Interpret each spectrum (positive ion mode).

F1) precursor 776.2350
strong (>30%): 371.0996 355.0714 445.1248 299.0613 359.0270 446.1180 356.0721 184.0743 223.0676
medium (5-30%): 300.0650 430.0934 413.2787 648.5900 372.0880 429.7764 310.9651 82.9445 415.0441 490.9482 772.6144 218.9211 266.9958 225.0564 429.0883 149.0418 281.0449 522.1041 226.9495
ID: Reads as siloxane background ion. This scan alone may not settle the call. RT 6.4 min.

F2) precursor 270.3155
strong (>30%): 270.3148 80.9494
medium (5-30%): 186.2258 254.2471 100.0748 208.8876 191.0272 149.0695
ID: Best ion formula, uncertain: C18H40N+. RT 7.3 min.

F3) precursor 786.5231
strong (>30%): 184.0740
medium (5-30%): 124.0876 185.0819 [C9H13O4+] 122.8583 783.1995 664.4429 123.0913 551.3381 [C27H52O9P+] 664.4196 [C33H63NO10P+] 784.5786
weak (<5%): 784.2288 784.4653 783.5607 125.0877 624.9323 701.9556 95.0833 495.2818 127.0885 184.0316 324.7317 398.7425 414.7208 432.9573 254.8700 648.5753 684.6104 692.2508
ID: A weak lead: PC 34:4;O2, C42H76NO10P, [M+H]+. This scan alone may not settle the call. RT 6.4 min.

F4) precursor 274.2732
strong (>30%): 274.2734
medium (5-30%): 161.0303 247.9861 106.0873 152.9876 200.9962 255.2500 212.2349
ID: Best ion formula, uncertain: C16H36NO2+. This scan alone may not settle the call. RT 6.8 min.

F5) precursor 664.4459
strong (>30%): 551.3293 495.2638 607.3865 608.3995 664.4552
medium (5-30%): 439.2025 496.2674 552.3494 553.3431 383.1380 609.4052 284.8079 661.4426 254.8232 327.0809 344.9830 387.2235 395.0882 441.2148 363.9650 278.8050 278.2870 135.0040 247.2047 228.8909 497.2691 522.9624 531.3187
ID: Tentative formulas, best first: C34H68NO7P2+, score 0.08. RT 6.4 min.

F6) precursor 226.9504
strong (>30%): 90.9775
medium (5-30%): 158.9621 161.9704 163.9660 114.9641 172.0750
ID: Reads as salt cluster ion (C3H3O6Na4+). This scan alone may not settle the call. RT 7.5 min.

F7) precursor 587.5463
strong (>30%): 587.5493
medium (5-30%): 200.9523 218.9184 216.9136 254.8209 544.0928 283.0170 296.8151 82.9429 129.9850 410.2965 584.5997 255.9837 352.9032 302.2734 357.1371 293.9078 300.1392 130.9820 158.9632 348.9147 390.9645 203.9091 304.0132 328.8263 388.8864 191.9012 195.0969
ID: Best ion formula, uncertain: C36H72N2NaO2+. Another ion of the same compound would help confirm this. Some main peaks are unassigned, so the spectrum may be mixed. RT 7.2 min.

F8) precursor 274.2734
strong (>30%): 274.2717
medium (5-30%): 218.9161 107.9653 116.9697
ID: Best ion formula, uncertain: C16H36NO2+. This scan alone may not settle the call. RT 7.2 min.

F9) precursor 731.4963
strong (>30%): 687.4435 [C38H65NaO7P+ loss of C3H8] 686.4406
medium (5-30%): 688.4412 184.0761 686.3853 536.3912 689.9240 731.4988 [precursor] 651.3019 297.0856 685.4451 123.0479 265.8511 593.4079 [C38H58O3P+] 306.2700 190.8962 369.3287 511.3394 377.1487 512.7977 690.2115 388.3586 449.3156 537.1188 589.3827 186.1246 642.4540 663.4563
ID: Best ion formula, uncertain: C41H73NaO7P+. Another ion of the same compound would help confirm this. RT 6.3 min.

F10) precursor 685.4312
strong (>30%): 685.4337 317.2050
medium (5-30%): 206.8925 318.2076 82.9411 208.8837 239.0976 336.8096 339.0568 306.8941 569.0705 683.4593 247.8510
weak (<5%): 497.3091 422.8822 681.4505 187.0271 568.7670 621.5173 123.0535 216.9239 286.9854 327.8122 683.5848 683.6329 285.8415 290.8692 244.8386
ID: Reads as siloxane background ion. This scan alone may not settle the call. RT 7.0 min.

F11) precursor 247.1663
strong (>30%): 124.0859 [C6H10N3+]
medium (5-30%): 80.9473 189.1129 [C10H13N4+ loss of C2H6N2] 136.9760 206.1455 178.0357 165.9707 107.9699 125.0861 135.9664 162.9006 228.2281 148.0866 [C8H10N3+ loss of C4H9N3] 207.1342 [C9H15N6+ loss of C3H4] 149.0864 125.1610
ID: Best ion formula, uncertain: C12H19N6+. This scan alone may not settle the call. RT 6.6 min.

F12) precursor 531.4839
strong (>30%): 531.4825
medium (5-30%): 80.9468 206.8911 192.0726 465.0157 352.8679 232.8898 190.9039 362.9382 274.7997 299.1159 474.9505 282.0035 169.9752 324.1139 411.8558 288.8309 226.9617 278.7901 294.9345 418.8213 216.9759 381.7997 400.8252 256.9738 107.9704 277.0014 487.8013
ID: The ion is C32H64N2NaO2+. Another ion of the same compound would help confirm this. RT 7.0 min.

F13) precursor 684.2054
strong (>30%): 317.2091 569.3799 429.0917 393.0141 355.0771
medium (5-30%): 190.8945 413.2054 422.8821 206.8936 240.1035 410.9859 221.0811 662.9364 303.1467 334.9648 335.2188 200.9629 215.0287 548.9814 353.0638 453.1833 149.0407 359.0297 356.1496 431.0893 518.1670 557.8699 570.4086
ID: Reads as siloxane background ion. This scan alone may not settle the call. RT 7.2 min.

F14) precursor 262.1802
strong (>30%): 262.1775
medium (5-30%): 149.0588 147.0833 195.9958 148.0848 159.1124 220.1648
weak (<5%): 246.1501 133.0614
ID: Best ion formula, uncertain: C16H24NO2+. RT 7.5 min.

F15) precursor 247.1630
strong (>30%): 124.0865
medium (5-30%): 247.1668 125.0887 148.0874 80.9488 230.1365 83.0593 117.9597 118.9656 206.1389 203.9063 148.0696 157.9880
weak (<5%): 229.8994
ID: Possibly a dimer of the ion at 124.0865. Tentative formulas, best first: C11H23N2O4+, score 0.54. If C11H23N2O4+: assigned ions: 230.1365 C11H20NO4+, 206.1389 C9H20NO4+, 83.0593 C4H7N2+. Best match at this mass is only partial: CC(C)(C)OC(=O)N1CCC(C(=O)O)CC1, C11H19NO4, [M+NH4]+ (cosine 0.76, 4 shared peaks). RT 6.8 min.

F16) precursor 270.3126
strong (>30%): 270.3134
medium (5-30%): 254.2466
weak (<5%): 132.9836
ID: The ion is C18H40N+. This scan alone may not settle the call. RT 7.4 min.

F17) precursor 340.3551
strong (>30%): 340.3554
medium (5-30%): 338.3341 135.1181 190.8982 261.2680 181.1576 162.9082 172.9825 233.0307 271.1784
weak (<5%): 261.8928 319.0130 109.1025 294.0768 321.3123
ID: Best ion formula, uncertain: C22H46NO+. This scan alone may not settle the call. RT 6.3 min.

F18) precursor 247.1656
strong (>30%): 124.0870 [C6H10N3+]
medium (5-30%): 148.0843 125.0893 165.1126 [C8H13N4+ loss of C4H6N2] 247.1666 [precursor]
weak (<5%): 206.1383 207.1455 221.9296 107.0638 162.9057 125.0631 80.9486 163.9654 219.9201 107.9659
ID: Best ion formula, uncertain: C12H19N6+. This scan alone may not settle the call. RT 7.4 min.

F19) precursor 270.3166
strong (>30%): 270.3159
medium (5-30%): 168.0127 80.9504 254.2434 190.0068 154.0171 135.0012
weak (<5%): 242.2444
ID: Best ion formula, uncertain: C18H40N+. This scan alone may not settle the call. RT 6.9 min.

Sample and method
Source: Homo sapiens
MS platform: maXis
Preparation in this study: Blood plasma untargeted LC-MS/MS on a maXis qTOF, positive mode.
Material: blood plasma
Method: LC-MS/MS positive mode maXis
Time: 240 min after dosing
Treatment: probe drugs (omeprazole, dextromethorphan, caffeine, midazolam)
Clinical group: before antibiotics
Dataset: INN - Drug Metabolism Blood
